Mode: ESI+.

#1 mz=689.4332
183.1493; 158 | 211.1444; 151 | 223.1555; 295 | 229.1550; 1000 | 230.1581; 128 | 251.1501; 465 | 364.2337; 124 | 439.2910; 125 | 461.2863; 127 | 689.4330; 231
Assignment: Tentatively CC(C)CC(NC(=O)C1CCCN1C(=O)C(CC(C)C)NC(=O)C1CCCN1C(=O)C(CC(C)C)NC(=O)C(N)Cc1cnc[nH]1)C(=O)O or a related isomer (C34H56N8O7, [M+H]+). Confidence 0.51. Retention time: 233 s.
Peak assignments: 183.1493 = C10H19N2O+; 211.1444 = C11H19N2O2+; 229.1550 = C11H21N2O3+; 689.4330 = C34H57N8O7+ precursor
Possible structures for C34H56N8O7 [M+H]+ (probability): CC(C)CC(NC(=O)C1CCCN1C(=O)C(CC(C)C)NC(=O)C1CCCN1C(=O)C(CC(C)C)NC(=O)C(N)Cc1cnc[nH]1)C(=O)O (0.31); CC(C)CC(N)C(=O)NC(Cc1cnc[nH]1)C(=O)NC(CC(C)C)C(=O)N1CCCC1C(=O)NC(CC(C)C)C(=O)N1CCCC1C(=O)O (0.04); other (0.65)

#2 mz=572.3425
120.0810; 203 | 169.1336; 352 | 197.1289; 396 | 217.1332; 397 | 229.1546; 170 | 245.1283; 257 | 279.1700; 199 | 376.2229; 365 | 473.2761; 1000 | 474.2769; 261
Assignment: Tentatively CC(C)CC(NC(=O)C(Cc1ccccc1)NC(=O)C1CCCN1C(=O)C1CCCN1C(=O)C(N)C(C)C)C(=O)O or a related isomer (C30H45N5O6, [M+H]+). Likely class: Polypeptides. Confidence 0.54. Retention time: 233 s.
Peak assignments: 120.0810 = C8H10N+; 169.1336 = C9H17N2O+; 197.1289 = C10H17N2O2+; 217.1332 = C13H17N2O+; 229.1546 = C11H21N2O3+; 245.1283 = C14H17N2O2+; 279.1700 = C15H23N2O3+; 473.2761 = C25H37N4O5+
Possible structures for C30H45N5O6 [M+H]+ (probability): CC(C)CC(NC(=O)C(Cc1ccccc1)NC(=O)C1CCCN1C(=O)C1CCCN1C(=O)C(N)C(C)C)C(=O)O (0.54); CCC(C)C(NC(=O)C(Cc1ccccc1)NC(=O)C1CCCN1C(=O)C1CCCN1C(=O)C(N)C(C)C)C(=O)O (in silico) (0.05); other (0.41)

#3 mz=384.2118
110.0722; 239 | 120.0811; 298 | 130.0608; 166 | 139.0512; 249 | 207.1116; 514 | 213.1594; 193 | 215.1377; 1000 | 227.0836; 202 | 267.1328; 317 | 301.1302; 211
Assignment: Not annotated. Retention time: 250 s.

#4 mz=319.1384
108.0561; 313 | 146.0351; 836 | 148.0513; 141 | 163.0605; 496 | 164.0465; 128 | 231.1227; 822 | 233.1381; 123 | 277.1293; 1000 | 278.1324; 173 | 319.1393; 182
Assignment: Ion C15H19N4O4+, likely [M+H]+ of C15H18N4O4; structure open. Confidence 0.83. Retention time: 263 s.
Peak assignments: 108.0561 = C5H6N3+; 146.0351 = C7H4N3O+; 148.0513 = C7H6N3O+; 163.0605 = C7H7N4O+; 164.0465 = C7H6N3O2+; 231.1227 = C12H15N4O+; 233.1381 = C12H17N4O+; 277.1293 = C13H17N4O3+; 319.1393 = C15H19N4O4+ precursor

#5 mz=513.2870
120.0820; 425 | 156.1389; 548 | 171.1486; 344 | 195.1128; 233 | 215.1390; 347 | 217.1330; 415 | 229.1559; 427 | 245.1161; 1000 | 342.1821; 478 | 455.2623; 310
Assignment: Unknown. Retention time: 233 s.

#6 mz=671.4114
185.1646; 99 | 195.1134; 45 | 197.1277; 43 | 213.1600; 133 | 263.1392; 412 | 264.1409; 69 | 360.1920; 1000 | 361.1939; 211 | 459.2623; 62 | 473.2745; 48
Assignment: Ion C35H55N6O7+, likely [M+H]+ of C35H54N6O7; structure open. Likely class: Polypeptides. Confidence 0.85. Retention time: 241 s.
Peak assignments: 185.1646 = C10H21N2O+; 195.1134 = C10H15N2O2+; 197.1277 = C10H17N2O2+; 213.1600 = C11H21N2O2+; 263.1392 = C14H19N2O3+; 459.2623 = C24H35N4O5+

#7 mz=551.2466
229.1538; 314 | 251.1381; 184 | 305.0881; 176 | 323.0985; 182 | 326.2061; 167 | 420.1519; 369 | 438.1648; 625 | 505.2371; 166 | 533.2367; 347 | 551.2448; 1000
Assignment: Ion C27H36N4NaO7+, likely [M+Na]+ of C27H36N4O7; structure open. This scan alone may not settle the call. Confidence 0.79. Retention time: 267 s.
Peak assignments: 420.1519 = C21H23N3NaO5+; 505.2371 = C26H34N4NaO5+; 533.2367 = C27H34N4NaO6+; 551.2448 = C27H36N4NaO7+ precursor

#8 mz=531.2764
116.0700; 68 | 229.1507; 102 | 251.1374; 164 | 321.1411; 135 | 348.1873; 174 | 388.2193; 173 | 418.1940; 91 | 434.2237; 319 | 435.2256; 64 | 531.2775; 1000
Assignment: Ion C25H40N4NaO7+, likely [M+Na]+ of C25H40N4O7; structure open. This scan alone may not settle the call. Confidence 0.90. Retention time: 278 s.
Peak assignments: 116.0700 = C5H10NO2+; 229.1507 = C9H22N2NaO3+; 348.1873 = C16H27N3NaO4+; 434.2237 = C20H33N3NaO6+; 531.2775 = C25H40N4NaO7+ precursor

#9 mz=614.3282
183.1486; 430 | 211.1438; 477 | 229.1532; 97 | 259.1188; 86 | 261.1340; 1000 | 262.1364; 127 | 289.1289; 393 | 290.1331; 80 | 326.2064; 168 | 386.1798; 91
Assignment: Best ion formula, uncertain: C30H44N7O7+. Confidence 0.57. Retention time: 265 s.
Peak assignments: 183.1486 = C10H19N2O+; 211.1438 = C11H19N2O2+; 229.1532 = C11H21N2O3+

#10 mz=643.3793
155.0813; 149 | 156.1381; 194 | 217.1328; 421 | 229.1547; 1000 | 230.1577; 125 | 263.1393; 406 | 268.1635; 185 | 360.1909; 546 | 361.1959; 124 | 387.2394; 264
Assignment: Ion C33H51N6O7+, likely [M+H]+ of C33H50N6O7; structure open. Likely class: Polypeptides. Confidence 0.82. Retention time: 248 s.
Peak assignments: 155.0813 = C7H11N2O2+; 156.1381 = C9H18NO+; 217.1328 = C13H17N2O+; 229.1547 = C11H21N2O3+; 263.1393 = C14H19N2O3+

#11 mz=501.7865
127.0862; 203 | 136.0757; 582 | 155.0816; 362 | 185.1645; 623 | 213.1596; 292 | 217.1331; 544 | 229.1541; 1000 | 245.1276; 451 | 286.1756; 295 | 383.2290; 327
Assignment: No confident match or formula. Retention time: 258 s.

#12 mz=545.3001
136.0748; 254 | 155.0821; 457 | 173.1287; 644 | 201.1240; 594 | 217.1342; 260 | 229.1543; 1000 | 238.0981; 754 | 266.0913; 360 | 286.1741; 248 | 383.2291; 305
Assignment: Unknown. Retention time: 261 s.

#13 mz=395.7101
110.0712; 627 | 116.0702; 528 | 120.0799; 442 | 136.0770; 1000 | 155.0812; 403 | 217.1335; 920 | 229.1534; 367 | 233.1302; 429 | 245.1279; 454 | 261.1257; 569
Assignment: Low-mass fragments fit 116.0702 C5H10NO2+. Retention time: 237 s.

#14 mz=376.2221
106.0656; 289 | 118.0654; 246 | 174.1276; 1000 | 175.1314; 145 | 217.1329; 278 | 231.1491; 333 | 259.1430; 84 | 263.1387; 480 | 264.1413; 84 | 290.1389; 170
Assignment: Best ion formula, uncertain: C20H30N3O4+. This scan alone may not settle the call. Confidence 0.86. Retention time: 254 s.
Peak assignments: 106.0656 = C7H8N+; 118.0654 = C8H8N+; 174.1276 = C12H16N+; 217.1329 = C13H17N2O+; 231.1491 = C14H19N2O+; 259.1430 = C15H19N2O2+; 263.1387 = C14H19N2O3+; 290.1389 = C16H20NO4+

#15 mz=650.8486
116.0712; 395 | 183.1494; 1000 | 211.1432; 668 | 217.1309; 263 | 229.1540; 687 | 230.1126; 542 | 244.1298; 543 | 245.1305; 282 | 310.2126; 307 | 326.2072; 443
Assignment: Low-mass fragments fit 116.0712 C5H10NO2+. Retention time: 249 s.

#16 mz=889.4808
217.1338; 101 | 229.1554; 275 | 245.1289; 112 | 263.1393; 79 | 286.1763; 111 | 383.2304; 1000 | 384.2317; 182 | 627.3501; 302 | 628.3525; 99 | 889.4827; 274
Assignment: Tentatively CCC(C)C(NC(=O)C1CCCN1C(=O)CNC(=O)C1CCCN1C(=O)C(Cc1ccccc1)NC(=O)C1CCCN1C(=O)C(Cc1ccc(O)cc1)NC(=O)C(N)C(C)C)C(=O)O or a related isomer (C46H64N8O10, [M+H]+). Likely class: Carboxylic acids and derivatives. Confidence 0.51. Retention time: 244 s.
Peak assignments: 217.1338 = C13H17N2O+; 229.1554 = C11H21N2O3+; 889.4827 = C46H65N8O10+ precursor
Possible structures for C46H64N8O10 [M+H]+ (probability): CCC(C)C(NC(=O)C1CCCN1C(=O)CNC(=O)C1CCCN1C(=O)C(Cc1ccccc1)NC(=O)C1CCCN1C(=O)C(Cc1ccc(O)cc1)NC(=O)C(N)C(C)C)C(=O)O (0.38); other (0.62)

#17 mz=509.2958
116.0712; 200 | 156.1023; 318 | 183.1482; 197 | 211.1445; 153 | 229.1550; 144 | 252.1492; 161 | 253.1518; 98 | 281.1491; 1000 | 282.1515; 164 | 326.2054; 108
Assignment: Ion C25H41N4O7+, likely [M+H]+ of C25H40N4O7; structure open. Likely class: Polypeptides. Confidence 0.89. Retention time: 277 s.
Peak assignments: 116.0712 = C5H10NO2+; 156.1023 = C8H14NO2+; 183.1482 = C10H19N2O+; 211.1445 = C11H19N2O2+; 229.1550 = C11H21N2O3+; 252.1492 = C16H18N3+; 326.2054 = C16H28N3O4+

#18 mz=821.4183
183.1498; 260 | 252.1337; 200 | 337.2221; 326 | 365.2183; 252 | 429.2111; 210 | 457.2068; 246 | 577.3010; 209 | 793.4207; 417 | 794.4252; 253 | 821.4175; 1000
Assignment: Ion C41H57N8O10+, likely [M+H]+ of C41H56N8O10; structure open. Confidence 0.78. Retention time: 270 s.
Peak assignments: 183.1498 = C10H19N2O+; 252.1337 = C12H18N3O3+; 793.4207 = C40H57N8O9+; 821.4175 = C41H57N8O10+ precursor

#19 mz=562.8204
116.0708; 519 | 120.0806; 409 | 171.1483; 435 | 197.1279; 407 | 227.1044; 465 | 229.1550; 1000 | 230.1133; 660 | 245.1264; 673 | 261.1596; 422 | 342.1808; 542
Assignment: Low-mass fragments fit 116.0708 C5H10NO2+. Retention time: 248 s.

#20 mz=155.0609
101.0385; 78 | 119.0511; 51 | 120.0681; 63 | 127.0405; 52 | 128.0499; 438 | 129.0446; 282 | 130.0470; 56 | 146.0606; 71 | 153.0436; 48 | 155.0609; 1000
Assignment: Ion C10H7N2+, likely [M+H]+ of C10H6N2; structure open. This scan alone may not settle the call. Confidence 0.77. Retention time: 252 s.
Peak assignments: 101.0385 = C8H5+; 128.0499 = C9H6N+; 129.0446 = C8H5N2+; 155.0609 = C10H7N2+ precursor
Possible structures for C10H6N2 [M+H]+ (probability): 3,6-diazatricyclo[6.2.2.02,7]dodeca-1,3,5,7,9,11-hexaene, c1cnc2c3ccc(cc3)c2n1 (0.11); other (0.89)

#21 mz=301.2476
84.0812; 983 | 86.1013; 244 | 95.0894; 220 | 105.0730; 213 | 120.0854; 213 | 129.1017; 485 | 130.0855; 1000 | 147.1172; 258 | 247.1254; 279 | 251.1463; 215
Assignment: [M+H]+ of C16H32N2O3; probably Lys-C10:0, CCCCCCCCCC(=O)NC(CCCCN)C(=O)O or a near isomer. Much of the strong signal is not assigned to this ion. Retention time: 269 s.

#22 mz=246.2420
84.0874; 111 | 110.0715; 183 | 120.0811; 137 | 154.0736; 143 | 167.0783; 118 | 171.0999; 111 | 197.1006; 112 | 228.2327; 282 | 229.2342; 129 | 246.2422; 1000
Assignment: Best ion formula, uncertain: C14H32NO2+. This scan alone may not settle the call. Retention time: 278 s.

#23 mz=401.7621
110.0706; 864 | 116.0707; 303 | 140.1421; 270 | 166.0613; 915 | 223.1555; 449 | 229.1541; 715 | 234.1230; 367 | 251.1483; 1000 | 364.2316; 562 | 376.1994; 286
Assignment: Low-mass fragments fit 140.1421 C9H18N+, 116.0707 C5H10NO2+. Retention time: 264 s.

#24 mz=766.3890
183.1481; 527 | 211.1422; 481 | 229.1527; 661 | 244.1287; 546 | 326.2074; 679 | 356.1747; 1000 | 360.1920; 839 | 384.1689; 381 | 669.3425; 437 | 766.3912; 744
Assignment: No annotation. Retention time: 272 s.

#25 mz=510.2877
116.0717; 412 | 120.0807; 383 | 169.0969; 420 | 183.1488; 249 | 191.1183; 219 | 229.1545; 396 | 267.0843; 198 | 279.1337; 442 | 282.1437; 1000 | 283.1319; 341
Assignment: Low-mass fragments fit 116.0717 C5H10NO2+. Retention time: 256 s.

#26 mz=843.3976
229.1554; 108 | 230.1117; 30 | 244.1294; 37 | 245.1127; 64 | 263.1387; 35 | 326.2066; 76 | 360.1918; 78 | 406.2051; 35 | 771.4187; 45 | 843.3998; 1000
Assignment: Ion C41H56N8NaO10+, likely [M+Na]+ of C41H56N8O10; structure open. This ion alone may not settle the call. Confidence 0.73. Retention time: 269 s.

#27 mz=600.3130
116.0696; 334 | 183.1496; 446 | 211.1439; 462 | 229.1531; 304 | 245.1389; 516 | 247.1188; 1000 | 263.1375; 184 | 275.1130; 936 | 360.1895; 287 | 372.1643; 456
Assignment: Best ion formula, uncertain: C29H42N7O7+. Confidence 0.62. Retention time: 265 s.
Peak assignments: 183.1496 = C10H19N2O+; 211.1439 = C11H19N2O2+; 229.1531 = C11H21N2O3+

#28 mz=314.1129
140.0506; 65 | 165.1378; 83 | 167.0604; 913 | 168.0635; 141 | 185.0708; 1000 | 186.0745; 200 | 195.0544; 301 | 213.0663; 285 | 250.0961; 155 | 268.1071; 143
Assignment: Tentatively CC(O)C(NC(=O)c1cc2c(cn1)[nH]c1ccccc12)C(=O)O (C16H15N3O4, [M+H]+). Confidence 0.59. Retention time: 279 s.
Peak assignments: 140.0506 = C10H6N+; 167.0604 = C11H7N2+; 185.0708 = C11H9N2O+; 195.0544 = C12H7N2O+; 213.0663 = C12H9N2O2+; 250.0961 = C15H12N3O+; 268.1071 = C15H14N3O2+
Possible structures for C16H15N3O4 [M+H]+ (probability): CC(O)C(NC(=O)c1cc2c(cn1)[nH]c1ccccc12)C(=O)O (0.59); CC(O)C(NC(=O)c1nccc2c1[nH]c1ccccc12)C(=O)O (in silico) (0.04); other (0.37)

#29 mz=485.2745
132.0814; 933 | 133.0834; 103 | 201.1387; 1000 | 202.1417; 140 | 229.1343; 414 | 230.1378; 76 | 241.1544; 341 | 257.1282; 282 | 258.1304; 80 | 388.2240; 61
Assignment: Ion C26H37N4O5+, likely [M+H]+ of C26H36N4O5; structure open. Likely class: Carboxylic acids and derivatives. Confidence 0.83. Retention time: 234 s.
Peak assignments: 132.0814 = C9H10N+; 201.1387 = C13H17N2+; 229.1343 = C14H17N2O+; 241.1544 = C12H21N2O3+; 257.1282 = C15H17N2O2+; 388.2240 = C21H30N3O4+

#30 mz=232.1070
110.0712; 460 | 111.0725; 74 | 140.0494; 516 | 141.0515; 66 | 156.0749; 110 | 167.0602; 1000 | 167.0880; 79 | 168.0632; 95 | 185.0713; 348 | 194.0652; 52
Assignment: Ranked ion formulas (unconfirmed): C12H14N3O2+ (score 0.65, explains 64%). The first would be C12H13N3O2 as [M+H]+. If C12H14N3O2+: assigned ions: 185.0713 C11H9N2O+, 167.0602 C11H7N2+, 140.0494 C10H6N+, 110.0712 C5H8N3+. Retention time: 279 s.

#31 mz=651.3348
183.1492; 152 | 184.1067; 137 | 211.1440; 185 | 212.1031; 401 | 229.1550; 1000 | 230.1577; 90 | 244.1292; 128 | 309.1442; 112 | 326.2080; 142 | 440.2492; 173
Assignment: Ion C30H47N6O10+, likely [M+H]+ of C30H46N6O10; structure open. This scan alone may not settle the call. Confidence 0.90. Retention time: 240 s.
Peak assignments: 183.1492 = C10H19N2O+; 211.1440 = C11H19N2O2+; 212.1031 = C9H14N3O3+; 229.1550 = C11H21N2O3+; 244.1292 = C10H18N3O4+

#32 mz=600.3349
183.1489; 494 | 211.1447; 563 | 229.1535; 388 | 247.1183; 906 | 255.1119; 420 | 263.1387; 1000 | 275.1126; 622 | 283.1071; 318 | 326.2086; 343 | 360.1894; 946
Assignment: Ion C31H46N5O7+, likely [M+H]+ of C31H45N5O7; structure open. Likely class: Polypeptides. This scan alone may not settle the call. Confidence 0.89. Retention time: 257 s.
Peak assignments: 183.1489 = C10H19N2O+; 211.1447 = C11H19N2O2+; 229.1535 = C11H21N2O3+; 263.1387 = C14H19N2O3+

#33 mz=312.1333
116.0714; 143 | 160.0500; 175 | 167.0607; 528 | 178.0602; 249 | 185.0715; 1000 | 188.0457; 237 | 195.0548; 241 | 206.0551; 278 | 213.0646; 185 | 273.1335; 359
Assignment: Tentatively CC(C)C(NC(=O)c1cc2c(cn1)[nH]c1ccccc12)C(=O)O (C17H17N3O3, [M+H]+). Confidence 0.70. Retention time: 281 s.
Peak assignments: 116.0714 = C5H10NO2+; 160.0500 = C8H6N3O+; 167.0607 = C11H7N2+; 178.0602 = C8H8N3O2+; 185.0715 = C11H9N2O+; 188.0457 = C9H6N3O2+; 195.0548 = C12H7N2O+; 206.0551 = C9H8N3O3+; 213.0646 = C12H9N2O2+
Possible structures for C17H17N3O3 [M+H]+ (probability): CC(C)C(NC(=O)c1cc2c(cn1)[nH]c1ccccc12)C(=O)O (0.70); other (0.30)

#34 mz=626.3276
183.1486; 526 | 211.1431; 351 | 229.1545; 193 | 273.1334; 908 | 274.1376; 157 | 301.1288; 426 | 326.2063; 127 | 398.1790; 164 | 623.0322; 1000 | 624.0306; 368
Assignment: Ion C31H44N7O7+, likely [M+H]+ of C31H43N7O7; structure open. Confidence 0.83. Retention time: 281 s.
Peak assignments: 183.1486 = C10H19N2O+; 211.1431 = C11H19N2O2+; 229.1545 = C11H21N2O3+

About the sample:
Source given for the study: environmental samples
Mass spectrometer: maXis
Preparation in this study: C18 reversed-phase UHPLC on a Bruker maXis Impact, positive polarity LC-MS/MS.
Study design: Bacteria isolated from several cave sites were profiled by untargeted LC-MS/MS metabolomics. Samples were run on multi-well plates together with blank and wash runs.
Run details: material: bacterial isolate; setting: cave
Dataset: Cave Bacteria Metabolic Profiling
